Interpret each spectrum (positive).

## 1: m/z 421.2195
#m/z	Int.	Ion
341.2663	999	C18H38NaO4+ loss of SO3
421.2220	242	precursor
342.2699	233
341.2052	127
343.2696	113
405.1632	104
349.1425	74
137.1334	70	C10H17+
277.0059	68
219.1693	65
177.1152	63
350.2820	63
401.1649	61
402.1707	61
295.0873	57
365.1460	57
341.3313	55
89.0588	53	C4H9O2+
What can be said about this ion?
C18H38NaO7S+; most likely C18H38O7S as [M+Na]+. No structure assigned. This scan alone may not settle the call. Retention 6.0 min.
Structure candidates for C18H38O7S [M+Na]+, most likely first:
- 2-[2-(2-dodecoxyethoxy)ethoxy]ethyl hydrogen sulfate, CCCCCCCCCCCCOCCOCCOCCOS(=O)(=O)O, p=33%
- none of these, p=67%

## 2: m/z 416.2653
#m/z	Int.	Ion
319.2852	999	C18H39O4+ loss of H3NO3S
365.1436	162
337.3059	153
277.0090	149
325.1940	149
336.3098	141
151.0949	133	C6H15O4+
123.1183	129	C9H15+
271.1340	129
97.0879	124
133.0870	124	C6H13O3+
319.2127	124	C16H31O6+ loss of C2H11NOS
398.3057	124
137.1286	120
228.1301	116
320.2897	116
333.3100	108
336.3033	108
What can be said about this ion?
C18H42NO7S+; most likely C18H38O7S as [M+NH4]+. No structure assigned. This scan alone may not settle the call. Retention 6.0 min.
Structure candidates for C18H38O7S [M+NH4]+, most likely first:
- 2-[2-(2-dodecoxyethoxy)ethoxy]ethyl hydrogen sulfate, CCCCCCCCCCCCOCCOCCOCCOS(=O)(=O)O, p=39%
- none of these, p=61%

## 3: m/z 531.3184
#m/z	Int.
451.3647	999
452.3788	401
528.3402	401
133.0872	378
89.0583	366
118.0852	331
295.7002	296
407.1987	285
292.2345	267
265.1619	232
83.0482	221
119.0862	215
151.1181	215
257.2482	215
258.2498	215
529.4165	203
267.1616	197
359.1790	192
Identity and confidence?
Ion formula C24H51O10S+; adduct and structure open. This scan alone may not settle the call. Much of the strong signal is not assigned to this ion. Retention 6.2 min.

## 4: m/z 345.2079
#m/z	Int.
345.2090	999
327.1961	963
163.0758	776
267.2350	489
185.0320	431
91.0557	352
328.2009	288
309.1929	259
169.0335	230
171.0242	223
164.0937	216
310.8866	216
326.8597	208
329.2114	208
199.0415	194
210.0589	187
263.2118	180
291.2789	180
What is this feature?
Ion formula probably C21H29O4+. This scan alone may not settle the call. Retention 6.2 min.

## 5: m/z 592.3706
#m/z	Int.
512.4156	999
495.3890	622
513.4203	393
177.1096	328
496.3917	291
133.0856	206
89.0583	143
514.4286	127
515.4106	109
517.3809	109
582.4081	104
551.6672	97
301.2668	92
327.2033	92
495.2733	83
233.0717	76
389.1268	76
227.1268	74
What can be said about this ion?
Ion formula probably C26H58NO11S+. Retention 6.2 min.

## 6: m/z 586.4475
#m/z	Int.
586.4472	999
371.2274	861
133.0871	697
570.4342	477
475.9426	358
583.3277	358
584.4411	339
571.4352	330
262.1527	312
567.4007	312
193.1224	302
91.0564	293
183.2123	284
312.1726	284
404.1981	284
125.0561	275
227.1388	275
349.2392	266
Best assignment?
No confident formula. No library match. Retention 6.3 min.

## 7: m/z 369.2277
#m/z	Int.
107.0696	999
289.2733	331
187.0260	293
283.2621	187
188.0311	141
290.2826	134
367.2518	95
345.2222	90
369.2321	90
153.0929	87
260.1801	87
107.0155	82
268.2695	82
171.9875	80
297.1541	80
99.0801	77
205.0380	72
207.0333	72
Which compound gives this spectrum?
Mass differences fit SO3 to 289.2733. Fragments with one fitting formula: 107.0696 C4H11O3+. No confident formula. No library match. Retention 6.4 min.

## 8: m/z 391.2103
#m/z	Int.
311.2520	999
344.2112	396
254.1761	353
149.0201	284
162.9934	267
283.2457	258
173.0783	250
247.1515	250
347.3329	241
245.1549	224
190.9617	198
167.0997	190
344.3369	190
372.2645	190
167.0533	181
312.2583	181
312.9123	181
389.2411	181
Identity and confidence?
Mass differences fit SO3 to 311.2520, C6H10O4 to 245.1549. No confident formula. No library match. Retention 6.4 min.

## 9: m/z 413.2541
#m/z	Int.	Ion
333.3019	999	C19H41O4+ loss of SO3
151.0962	448	C6H15O4+
334.3027	243
133.0890	188
131.0846	123	C10H11+
153.0929	117	C9H13O2+
271.1523	117
197.2067	114
271.2657	114	C17H35O2+ loss of C2H6O5S
89.0344	107
89.0592	107	C4H9O2+
90.0636	97
218.0829	94
393.3578	94
151.1598	91
319.2534	91
393.2551	84
411.4778	84
What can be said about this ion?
C19H41O7S+; most likely C19H40O7S as [M+H]+. No structure assigned. This scan alone may not settle the call. Retention 6.5 min.
Structure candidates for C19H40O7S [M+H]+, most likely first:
- 2-[2-(2-tridecoxyethoxy)ethoxy]ethyl hydrogen sulfate, CCCCCCCCCCCCCOCCOCCOCCOS(=O)(=O)O, p=47%
- none of these, p=53%

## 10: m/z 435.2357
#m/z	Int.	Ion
355.2809	999	C19H40NaO4+ loss of SO3
356.2808	131
99.1297	128
398.1952	128
415.1843	112
394.8285	102
391.2751	99
117.0919	96	C6H13O2+
169.1215	96
407.2471	96
151.0961	93	C6H15O4+
177.1075	93
419.2747	93
141.0747	90	C8H13S+
217.0489	90
264.0006	86
309.2908	83
419.1605	83
What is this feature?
Tentatively 2-[2-(2-tridecoxyethoxy)ethoxy]ethyl hydrogen sulfate, CCCCCCCCCCCCCOCCOCCOCCOS(=O)(=O)O or a related isomer (C19H40O7S, [M+Na]+). This scan alone may not settle the call. Retention 6.5 min.
Structure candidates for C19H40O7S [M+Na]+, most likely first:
- 2-[2-(2-tridecoxyethoxy)ethoxy]ethyl hydrogen sulfate, CCCCCCCCCCCCCOCCOCCOCCOS(=O)(=O)O, p=65%
- none of these, p=35%

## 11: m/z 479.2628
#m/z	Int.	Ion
399.3087	999	C21H44NaO5+ loss of SO3
400.3124	493
133.0873	124	C6H13O3+
89.0606	82	C4H9O2+
257.2418	59
333.1897	57
89.0757	53
102.0677	49
283.1818	47
91.0754	45	C4H11O2+
451.3711	45
87.0387	44
209.1475	43
176.1439	42
443.2967	42
83.0844	40	C6H11+
99.1137	40
333.1250	40
Which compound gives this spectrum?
Tentatively CCCCCCCCCCCCCOCCOCCOCCOCCOS(=O)(=O)O or a related isomer (C21H44O8S, [M+Na]+). Retention 6.5 min.
Structure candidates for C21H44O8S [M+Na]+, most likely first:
- CCCCCCCCCCCCCOCCOCCOCCOCCOS(=O)(=O)O, p=59%
- none of these, p=41%

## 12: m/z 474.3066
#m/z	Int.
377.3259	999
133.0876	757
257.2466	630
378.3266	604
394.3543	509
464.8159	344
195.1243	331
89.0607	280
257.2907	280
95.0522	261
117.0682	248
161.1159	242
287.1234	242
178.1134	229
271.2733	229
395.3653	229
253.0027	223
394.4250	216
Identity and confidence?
Mass differences fit SO3 to 394.3543. Fragments with one fitting formula: 89.0607 C4H9O2+. Often a marker: 89.0607 (polyethylene glycol unit); isomers are possible. No confident formula. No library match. Retention 6.5 min.

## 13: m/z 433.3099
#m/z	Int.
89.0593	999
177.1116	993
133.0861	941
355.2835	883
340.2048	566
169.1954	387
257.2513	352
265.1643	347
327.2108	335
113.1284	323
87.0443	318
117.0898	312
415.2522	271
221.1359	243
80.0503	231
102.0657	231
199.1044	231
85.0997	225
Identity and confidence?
Fragments with one fitting formula: 169.1954 C12H25+, 89.0593 C4H9O2+, 87.0443 C4H7O2+, 85.0997 C6H13+, 80.0503 C5H6N+. Often a marker: 89.0593 (polyethylene glycol unit); isomers are possible. No confident formula. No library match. Retention 6.5 min.

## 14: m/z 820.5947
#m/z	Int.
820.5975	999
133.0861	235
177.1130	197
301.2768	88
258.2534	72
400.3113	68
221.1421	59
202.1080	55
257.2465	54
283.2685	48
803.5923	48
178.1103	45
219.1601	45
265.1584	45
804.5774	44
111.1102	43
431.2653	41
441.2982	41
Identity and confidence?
No confident formula. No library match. Retention 6.6 min.

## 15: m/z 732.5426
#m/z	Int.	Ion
732.5463	999	precursor
133.0846	230	C6H13O3+
177.1128	171	C8H17O4+
715.5210	128	C36H75O13+ loss of NH3
117.0889	77
169.1958	68	C12H25+
221.1402	53	C10H21O5+
127.1441	51
89.0572	50
134.0891	47
716.5306	47
111.1165	44	C8H15+
257.2415	44
199.2081	37	C13H27O+
729.5475	37
715.4569	35
167.1044	34
302.2766	34
Best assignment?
Tentatively CCCCCCCCCCCCOCCOCCOCCOCCOCCOCCOCCOCCOCCOCCOCCOCCO or a related isomer (C36H74O13, [M+NH4]+). Retention 6.6 min.
Structure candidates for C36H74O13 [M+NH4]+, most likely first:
- CCCCCCCCCCCCOCCOCCOCCOCCOCCOCCOCCOCCOCCOCCOCCOCCO, p=68%
- none of these, p=32%

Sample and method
Organism: Homo sapiens
Instrument: maXis
Clinical group: healthy
Material: skin swab, armpit
Method: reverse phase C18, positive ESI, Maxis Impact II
Time: Week 12
Data set: Lululemon clothes study
MassIVE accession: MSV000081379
